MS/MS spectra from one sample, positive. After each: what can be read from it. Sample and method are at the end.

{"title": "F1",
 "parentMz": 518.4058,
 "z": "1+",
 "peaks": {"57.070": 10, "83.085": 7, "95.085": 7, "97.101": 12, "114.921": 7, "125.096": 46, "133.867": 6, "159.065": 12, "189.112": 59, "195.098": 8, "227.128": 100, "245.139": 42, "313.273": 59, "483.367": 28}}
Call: Tentative composition C28H56NO7+. RT = 8.9 min.
Peaks: m/z 483.367 C28H51O6+ loss of H2O + NH3; m/z 313.273 C19H37O3+; m/z 245.139 C12H21O5+; m/z 227.128 C12H19O4+; m/z 189.112 C9H17O4+; m/z 159.065 C7H11O4+; m/z 125.096 C8H13O+; m/z 97.101 C7H13+; m/z 95.085 C7H11+; m/z 83.085 C6H11+; m/z 57.070 C4H9+

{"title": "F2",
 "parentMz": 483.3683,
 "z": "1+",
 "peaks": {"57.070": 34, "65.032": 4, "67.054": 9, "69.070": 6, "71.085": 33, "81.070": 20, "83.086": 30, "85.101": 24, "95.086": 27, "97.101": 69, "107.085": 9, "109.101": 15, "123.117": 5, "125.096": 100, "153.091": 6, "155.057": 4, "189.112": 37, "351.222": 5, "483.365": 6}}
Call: Tentative formulas, best first: C28H51O6+ 0.89. Top candidate: [M+H]+ of C28H50O6. Under C28H51O6+: main product ions: 189.112 C9H17O4+, 153.091 C9H13O2+, 125.096 C8H13O+, 123.117 C9H15+, 109.101 C8H13+, 107.085 C8H11+, 97.101 C7H13+, 95.086 C7H11+, 85.101 C6H13+, 83.086 C6H11+, 81.070 C6H9+, 71.085 C5H11+, 69.070 C5H9+, 67.054 C5H7+, 57.070 C4H9+. RT = 8.9 min

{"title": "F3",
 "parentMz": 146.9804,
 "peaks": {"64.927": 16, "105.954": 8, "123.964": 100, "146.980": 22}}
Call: Likely magnesium adduct ion: MgC2H4N2O2Cl+. Confidence 0.69. RT = 9.1 min

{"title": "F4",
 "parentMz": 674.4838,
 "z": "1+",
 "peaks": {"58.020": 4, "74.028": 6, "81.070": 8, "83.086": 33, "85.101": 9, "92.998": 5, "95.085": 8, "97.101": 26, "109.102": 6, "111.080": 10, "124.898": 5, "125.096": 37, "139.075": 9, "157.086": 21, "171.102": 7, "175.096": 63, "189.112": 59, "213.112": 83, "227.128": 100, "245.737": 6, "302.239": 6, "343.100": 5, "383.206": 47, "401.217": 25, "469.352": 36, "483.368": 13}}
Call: Tentative composition C36H68NO10+. RT = 9.1 min.
Peaks: m/z 483.368 C28H51O6+ loss of C8H17NO4; m/z 469.352 C27H49O6+; m/z 401.217 C20H33O8+; m/z 227.128 C12H19O4+; m/z 213.112 C11H17O4+; m/z 189.112 C9H17O4+; m/z 175.096 C8H15O4+; m/z 171.102 C9H15O3+; m/z 157.086 C8H13O3+; m/z 139.075 C8H11O2+; m/z 125.096 C8H13O+; m/z 111.080 C7H11O+; m/z 109.102 C8H13+; m/z 97.101 C7H13+; m/z 95.085 C7H11+; m/z 85.101 C6H13+; m/z 83.086 C6H11+; m/z 81.070 C6H9+

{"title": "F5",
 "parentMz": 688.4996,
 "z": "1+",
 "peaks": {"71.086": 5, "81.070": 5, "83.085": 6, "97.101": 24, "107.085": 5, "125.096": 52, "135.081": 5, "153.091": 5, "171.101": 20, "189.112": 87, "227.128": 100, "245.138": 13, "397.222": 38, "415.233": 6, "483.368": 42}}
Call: Tentative composition C37H70NO10+. RT = 9.2 min.
Peaks: m/z 483.368 C28H51O6+; m/z 415.233 C21H35O8+; m/z 245.138 C12H21O5+; m/z 227.128 C12H19O4+; m/z 189.112 C9H17O4+; m/z 171.101 C9H15O3+; m/z 153.091 C9H13O2+; m/z 135.081 C9H11O+; m/z 125.096 C8H13O+; m/z 107.085 C8H11+; m/z 97.101 C7H13+; m/z 83.085 C6H11+; m/z 81.070 C6H9+; m/z 71.086 C5H11+

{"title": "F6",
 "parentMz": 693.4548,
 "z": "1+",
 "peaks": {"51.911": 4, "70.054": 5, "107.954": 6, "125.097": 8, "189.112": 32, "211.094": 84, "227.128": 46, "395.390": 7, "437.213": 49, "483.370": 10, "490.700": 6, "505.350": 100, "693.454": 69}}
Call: Tentative composition C37H66NaO10+. RT = 9.2 min.
Peaks: m/z 693.454 C37H66NaO10+ precursor; m/z 505.350 C28H50NaO6+ loss of C9H16O4; m/z 483.370 C28H51O6+; m/z 437.213 C21H34NaO8+; m/z 227.128 C12H19O4+; m/z 211.094 C9H16NaO4+; m/z 189.112 C9H17O4+; m/z 125.097 C8H13O+

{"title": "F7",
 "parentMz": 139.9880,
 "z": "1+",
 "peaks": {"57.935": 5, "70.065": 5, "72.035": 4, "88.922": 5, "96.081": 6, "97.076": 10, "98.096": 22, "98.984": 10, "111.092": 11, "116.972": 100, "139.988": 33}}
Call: Reads as inorganic or metal-containing ion. This scan alone may not settle the call. Confidence 0.78. RT = 9.3 min

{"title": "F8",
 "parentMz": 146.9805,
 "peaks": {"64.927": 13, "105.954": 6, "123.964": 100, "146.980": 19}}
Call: Likely magnesium adduct ion: MgC2H4N2O2Cl+. Confidence 0.69. RT = 9.5 min

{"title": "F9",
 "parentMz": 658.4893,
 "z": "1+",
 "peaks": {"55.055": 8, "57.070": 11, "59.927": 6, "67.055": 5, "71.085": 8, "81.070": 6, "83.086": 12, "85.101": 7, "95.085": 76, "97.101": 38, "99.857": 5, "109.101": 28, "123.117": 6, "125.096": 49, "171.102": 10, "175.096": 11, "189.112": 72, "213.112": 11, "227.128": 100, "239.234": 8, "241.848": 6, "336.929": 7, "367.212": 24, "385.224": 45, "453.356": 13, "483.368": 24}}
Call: Tentative composition C36H68NO9+. RT = 9.5 min.
Peaks: m/z 483.368 C28H51O6+ loss of C8H17NO3; m/z 227.128 C12H19O4+; m/z 213.112 C11H17O4+; m/z 189.112 C9H17O4+; m/z 175.096 C8H15O4+; m/z 171.102 C9H15O3+; m/z 125.096 C8H13O+; m/z 123.117 C9H15+; m/z 109.101 C8H13+; m/z 97.101 C7H13+; m/z 95.085 C7H11+; m/z 85.101 C6H13+; m/z 83.086 C6H11+; m/z 81.070 C6H9+; m/z 71.085 C5H11+; m/z 67.055 C5H7+; m/z 57.070 C4H9+; m/z 55.055 C4H7+

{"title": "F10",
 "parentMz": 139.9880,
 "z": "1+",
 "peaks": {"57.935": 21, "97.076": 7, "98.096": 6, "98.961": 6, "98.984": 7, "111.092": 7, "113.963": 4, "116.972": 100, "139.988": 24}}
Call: Likely nickel adduct ion: NiC4H6N2+. Confidence 0.60. RT = 9.7 min

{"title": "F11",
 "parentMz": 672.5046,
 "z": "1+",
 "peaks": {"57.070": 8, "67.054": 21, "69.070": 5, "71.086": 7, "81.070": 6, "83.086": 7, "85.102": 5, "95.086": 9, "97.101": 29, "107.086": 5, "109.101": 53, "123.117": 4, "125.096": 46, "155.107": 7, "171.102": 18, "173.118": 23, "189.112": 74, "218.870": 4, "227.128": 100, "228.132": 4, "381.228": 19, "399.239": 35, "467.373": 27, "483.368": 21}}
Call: Tentative composition C37H70NO9+. RT = 9.7 min.
Peaks: m/z 483.368 C28H51O6+ loss of C9H19NO3; m/z 467.373 C28H51O5+; m/z 399.239 C21H35O7+; m/z 227.128 C12H19O4+; m/z 189.112 C9H17O4+; m/z 173.118 C9H17O3+; m/z 171.102 C9H15O3+; m/z 155.107 C9H15O2+; m/z 125.096 C8H13O+; m/z 123.117 C9H15+; m/z 109.101 C8H13+; m/z 107.086 C8H11+; m/z 97.101 C7H13+; m/z 95.086 C7H11+; m/z 85.102 C6H13+; m/z 83.086 C6H11+; m/z 81.070 C6H9+; m/z 71.086 C5H11+; m/z 69.070 C5H9+; m/z 67.054 C5H7+; m/z 57.070 C4H9+

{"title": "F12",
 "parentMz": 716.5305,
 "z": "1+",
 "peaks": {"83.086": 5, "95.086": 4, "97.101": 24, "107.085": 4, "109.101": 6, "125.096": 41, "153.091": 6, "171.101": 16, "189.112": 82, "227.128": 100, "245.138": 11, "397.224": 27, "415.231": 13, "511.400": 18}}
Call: Tentative composition C39H74NO10+. RT = 9.9 min.
Peaks: m/z 511.400 C30H55O6+; m/z 245.138 C12H21O5+; m/z 227.128 C12H19O4+; m/z 189.112 C9H17O4+; m/z 171.101 C9H15O3+; m/z 153.091 C9H13O2+; m/z 125.096 C8H13O+; m/z 109.101 C8H13+; m/z 107.085 C8H11+; m/z 97.101 C7H13+; m/z 95.086 C7H11+; m/z 83.086 C6H11+

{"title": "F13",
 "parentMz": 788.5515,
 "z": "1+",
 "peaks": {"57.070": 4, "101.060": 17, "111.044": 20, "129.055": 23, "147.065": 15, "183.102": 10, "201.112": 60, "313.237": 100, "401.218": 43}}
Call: Ion C42H78NO12+, likely [M+NH4]+ of C42H74O12; structure open. Confidence 0.77. RT = 9.9 min.
Peaks: m/z 401.218 C20H33O8+; m/z 313.237 C18H33O4+; m/z 201.112 C10H17O4+; m/z 183.102 C10H15O3+; m/z 147.065 C6H11O4+; m/z 129.055 C6H9O3+; m/z 111.044 C6H7O2+; m/z 101.060 C5H9O2+; m/z 57.070 C4H9+

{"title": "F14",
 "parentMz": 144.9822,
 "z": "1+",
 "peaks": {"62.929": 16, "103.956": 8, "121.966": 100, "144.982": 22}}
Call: Reads as inorganic or metal-containing ion. Confidence 0.80. RT = 9.9 min

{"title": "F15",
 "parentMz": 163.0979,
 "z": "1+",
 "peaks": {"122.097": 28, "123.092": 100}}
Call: Ion C8H11N4+, likely [M+H]+ of C8H10N4; structure open. Confidence 0.74. RT = 10.0 min.
Peaks: m/z 123.092 C7H11N2+ loss of CN2

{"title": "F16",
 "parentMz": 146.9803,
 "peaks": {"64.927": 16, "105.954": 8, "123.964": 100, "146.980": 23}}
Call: Likely magnesium adduct ion: MgC2H4N2O2Cl+. Confidence 0.69. RT = 10.0 min

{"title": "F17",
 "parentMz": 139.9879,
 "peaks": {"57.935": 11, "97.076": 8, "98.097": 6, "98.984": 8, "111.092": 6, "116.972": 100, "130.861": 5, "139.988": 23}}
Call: Reads as inorganic or metal-containing ion. Confidence 0.80. RT = 10.1 min

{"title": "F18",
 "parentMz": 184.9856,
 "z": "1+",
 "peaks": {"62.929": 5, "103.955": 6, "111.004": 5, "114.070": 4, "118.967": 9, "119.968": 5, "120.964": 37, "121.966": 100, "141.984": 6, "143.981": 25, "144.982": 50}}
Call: Reads as inorganic or metal-containing ion. Confidence 0.80. RT = 10.1 min

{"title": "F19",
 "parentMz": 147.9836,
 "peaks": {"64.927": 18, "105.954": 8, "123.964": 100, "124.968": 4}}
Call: Reads as inorganic or metal-containing ion. Confidence 0.80. RT = 10.1 min

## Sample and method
Source given for the study: Mammalia
Acquired on: Q Exactive
Material: in vitro digested food
Extract: 50% methanol
Method: LC-MS/MS, Q Exactive, DDA
Project: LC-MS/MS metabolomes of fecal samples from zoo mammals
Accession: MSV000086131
